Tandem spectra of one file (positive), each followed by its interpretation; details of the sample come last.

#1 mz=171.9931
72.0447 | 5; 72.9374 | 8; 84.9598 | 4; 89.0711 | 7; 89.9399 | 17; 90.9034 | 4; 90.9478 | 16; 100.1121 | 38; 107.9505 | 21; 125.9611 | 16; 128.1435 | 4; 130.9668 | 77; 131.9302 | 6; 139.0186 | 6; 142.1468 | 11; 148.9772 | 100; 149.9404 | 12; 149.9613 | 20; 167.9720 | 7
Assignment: Reads as inorganic or metal-containing ion. Confidence 0.80. Retention time: 9.0 min.

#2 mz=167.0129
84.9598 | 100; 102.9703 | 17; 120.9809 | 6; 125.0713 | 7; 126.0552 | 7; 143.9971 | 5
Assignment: Reads as inorganic or metal-containing ion. Confidence 0.80. Retention time: 9.1 min.

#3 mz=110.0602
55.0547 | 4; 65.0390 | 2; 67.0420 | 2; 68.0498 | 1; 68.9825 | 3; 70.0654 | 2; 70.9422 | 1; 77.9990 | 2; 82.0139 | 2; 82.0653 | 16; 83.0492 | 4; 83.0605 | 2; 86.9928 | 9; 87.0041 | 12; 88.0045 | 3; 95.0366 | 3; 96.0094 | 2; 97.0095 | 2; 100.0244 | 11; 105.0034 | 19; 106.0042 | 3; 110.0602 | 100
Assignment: Ion formula C6H8NO+; adduct and structure open. Possibly formed in the source. Retention time: 9.1 min.

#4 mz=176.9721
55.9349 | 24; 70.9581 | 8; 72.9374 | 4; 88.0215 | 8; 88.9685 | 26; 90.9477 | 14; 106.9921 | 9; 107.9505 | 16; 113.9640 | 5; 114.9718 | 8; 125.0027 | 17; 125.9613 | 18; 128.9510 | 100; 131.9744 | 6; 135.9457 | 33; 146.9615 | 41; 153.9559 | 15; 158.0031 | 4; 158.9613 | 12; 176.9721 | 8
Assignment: Reads as inorganic or metal-containing ion. Confidence 0.80. Retention time: 9.2 min.

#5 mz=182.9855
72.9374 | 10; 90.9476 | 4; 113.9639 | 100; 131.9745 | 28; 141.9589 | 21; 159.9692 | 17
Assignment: Reads as inorganic or metal-containing ion. Confidence 0.80. Retention time: 9.2 min.

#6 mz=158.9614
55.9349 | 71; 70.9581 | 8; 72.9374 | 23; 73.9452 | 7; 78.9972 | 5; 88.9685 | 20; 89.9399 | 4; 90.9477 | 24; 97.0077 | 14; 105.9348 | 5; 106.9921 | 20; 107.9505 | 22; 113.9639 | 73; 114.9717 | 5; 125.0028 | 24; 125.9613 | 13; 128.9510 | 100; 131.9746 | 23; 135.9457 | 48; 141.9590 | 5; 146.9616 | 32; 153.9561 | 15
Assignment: Reads as inorganic or metal-containing ion. Confidence 0.80. Retention time: 9.2 min.

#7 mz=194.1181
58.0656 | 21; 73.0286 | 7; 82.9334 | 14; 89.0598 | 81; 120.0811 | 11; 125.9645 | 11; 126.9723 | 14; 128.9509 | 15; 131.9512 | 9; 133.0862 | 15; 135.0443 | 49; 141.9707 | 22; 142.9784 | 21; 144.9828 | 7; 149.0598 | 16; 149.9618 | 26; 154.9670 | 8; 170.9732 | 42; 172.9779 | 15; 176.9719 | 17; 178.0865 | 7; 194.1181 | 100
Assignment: Tentative composition C11H16NO2+. A better scan would help confirm this. Retention time: 9.2 min.

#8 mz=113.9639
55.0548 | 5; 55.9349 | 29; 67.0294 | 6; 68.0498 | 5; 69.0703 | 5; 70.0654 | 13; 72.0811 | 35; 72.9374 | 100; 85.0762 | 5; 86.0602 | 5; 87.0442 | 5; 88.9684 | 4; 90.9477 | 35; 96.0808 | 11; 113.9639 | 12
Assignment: Reads as iron adduct ion (FeC2H4NO+). A better scan would help confirm this. Confidence 0.95. Retention time: 9.3 min.

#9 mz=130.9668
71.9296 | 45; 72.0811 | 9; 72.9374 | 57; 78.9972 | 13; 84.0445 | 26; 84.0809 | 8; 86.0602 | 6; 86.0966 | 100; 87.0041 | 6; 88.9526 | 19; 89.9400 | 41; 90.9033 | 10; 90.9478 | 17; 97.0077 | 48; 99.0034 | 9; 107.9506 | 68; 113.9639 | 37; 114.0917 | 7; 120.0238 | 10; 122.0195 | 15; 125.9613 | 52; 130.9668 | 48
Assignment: Reads as iron adduct ion (FeC2H5NO2+). Confidence 0.97. Retention time: 9.4 min.

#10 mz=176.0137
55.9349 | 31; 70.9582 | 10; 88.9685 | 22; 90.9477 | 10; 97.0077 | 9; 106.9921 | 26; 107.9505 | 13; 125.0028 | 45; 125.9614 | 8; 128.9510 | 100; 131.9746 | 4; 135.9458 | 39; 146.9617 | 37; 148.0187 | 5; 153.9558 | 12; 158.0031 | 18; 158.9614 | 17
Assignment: Reads as inorganic or metal-containing ion. Confidence 0.80. Retention time: 9.5 min.

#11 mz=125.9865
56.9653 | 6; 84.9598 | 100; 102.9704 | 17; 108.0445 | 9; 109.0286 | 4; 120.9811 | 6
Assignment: Reads as calcium adduct ion (CaC3H4NO2+). Confidence 0.65. Retention time: 9.5 min.

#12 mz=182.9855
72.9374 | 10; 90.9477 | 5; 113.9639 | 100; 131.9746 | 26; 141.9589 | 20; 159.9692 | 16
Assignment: Reads as inorganic or metal-containing ion. Confidence 0.80. Retention time: 9.5 min.

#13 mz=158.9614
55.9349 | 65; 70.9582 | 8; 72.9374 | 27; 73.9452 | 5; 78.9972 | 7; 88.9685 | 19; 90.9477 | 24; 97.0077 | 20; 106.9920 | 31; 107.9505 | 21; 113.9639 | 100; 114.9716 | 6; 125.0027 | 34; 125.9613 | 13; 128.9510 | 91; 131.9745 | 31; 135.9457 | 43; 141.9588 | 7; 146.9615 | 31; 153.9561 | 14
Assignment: Reads as inorganic or metal-containing ion. Confidence 0.80. Retention time: 9.5 min.

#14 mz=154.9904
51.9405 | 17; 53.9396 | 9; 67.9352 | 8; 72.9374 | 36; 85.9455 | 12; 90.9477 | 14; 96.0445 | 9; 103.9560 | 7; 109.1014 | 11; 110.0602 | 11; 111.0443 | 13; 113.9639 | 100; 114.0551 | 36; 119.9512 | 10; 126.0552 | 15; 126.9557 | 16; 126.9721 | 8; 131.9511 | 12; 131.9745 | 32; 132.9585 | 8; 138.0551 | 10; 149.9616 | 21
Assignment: Reads as iron adduct ion (FeC4H7N2O+). Confidence 0.97. Retention time: 9.6 min.

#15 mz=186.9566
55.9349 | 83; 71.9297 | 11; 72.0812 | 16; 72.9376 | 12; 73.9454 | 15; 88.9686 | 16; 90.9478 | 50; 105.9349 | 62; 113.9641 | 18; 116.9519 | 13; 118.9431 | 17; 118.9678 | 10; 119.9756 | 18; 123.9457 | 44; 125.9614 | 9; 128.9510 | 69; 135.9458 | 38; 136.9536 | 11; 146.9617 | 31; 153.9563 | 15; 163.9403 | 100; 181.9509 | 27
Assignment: Reads as inorganic or metal-containing ion. Confidence 0.80. Retention time: 9.6 min.

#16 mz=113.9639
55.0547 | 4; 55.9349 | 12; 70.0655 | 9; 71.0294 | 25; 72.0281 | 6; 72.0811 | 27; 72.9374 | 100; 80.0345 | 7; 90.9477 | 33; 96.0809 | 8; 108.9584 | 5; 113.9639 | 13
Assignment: Reads as iron adduct ion (FeC2H4NO+). Confidence 0.97. Retention time: 9.6 min.

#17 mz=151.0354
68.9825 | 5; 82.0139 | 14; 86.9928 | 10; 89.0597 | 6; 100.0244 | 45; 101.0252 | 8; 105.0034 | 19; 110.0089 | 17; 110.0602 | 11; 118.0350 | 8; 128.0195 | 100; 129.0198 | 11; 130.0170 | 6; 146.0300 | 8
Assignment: Reads as magnesium adduct ion (MgC5H7N2O2+). Confidence 0.79. Retention time: 9.6 min.

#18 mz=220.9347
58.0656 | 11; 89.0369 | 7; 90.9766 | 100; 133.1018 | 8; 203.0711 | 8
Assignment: Unassigned. Retention time: 9.6 min.

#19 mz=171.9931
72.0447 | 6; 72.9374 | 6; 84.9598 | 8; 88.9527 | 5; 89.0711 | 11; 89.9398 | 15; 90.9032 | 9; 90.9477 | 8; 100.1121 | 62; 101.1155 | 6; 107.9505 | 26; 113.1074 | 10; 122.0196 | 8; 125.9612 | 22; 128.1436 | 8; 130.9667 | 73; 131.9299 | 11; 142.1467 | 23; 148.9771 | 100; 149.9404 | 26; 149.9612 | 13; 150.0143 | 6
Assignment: Reads as inorganic or metal-containing ion. Confidence 0.80. Retention time: 9.6 min.

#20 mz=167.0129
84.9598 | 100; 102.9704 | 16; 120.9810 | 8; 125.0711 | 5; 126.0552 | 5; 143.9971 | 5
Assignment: Reads as inorganic or metal-containing ion. Confidence 0.80. Retention time: 9.6 min.

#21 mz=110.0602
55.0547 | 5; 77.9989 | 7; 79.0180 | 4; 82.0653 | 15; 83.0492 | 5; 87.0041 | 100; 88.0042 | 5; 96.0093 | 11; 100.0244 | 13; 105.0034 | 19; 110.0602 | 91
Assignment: Tentative composition C6H8NO+. A better scan would help confirm this. Much of the strong signal is not assigned to this ion. Retention time: 9.7 min.

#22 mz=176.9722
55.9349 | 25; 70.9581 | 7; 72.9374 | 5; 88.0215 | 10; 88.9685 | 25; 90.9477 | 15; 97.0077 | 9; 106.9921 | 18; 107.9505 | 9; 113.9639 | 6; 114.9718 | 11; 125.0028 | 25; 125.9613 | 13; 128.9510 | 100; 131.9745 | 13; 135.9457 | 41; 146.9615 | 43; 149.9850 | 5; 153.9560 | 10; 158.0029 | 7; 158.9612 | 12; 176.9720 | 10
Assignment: Reads as inorganic or metal-containing ion. Confidence 0.80. Retention time: 9.7 min.

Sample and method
Mass spectrometer: Q Exactive
Sample: run type: blank
Study: Mono-Colonized GF Reporter Mice
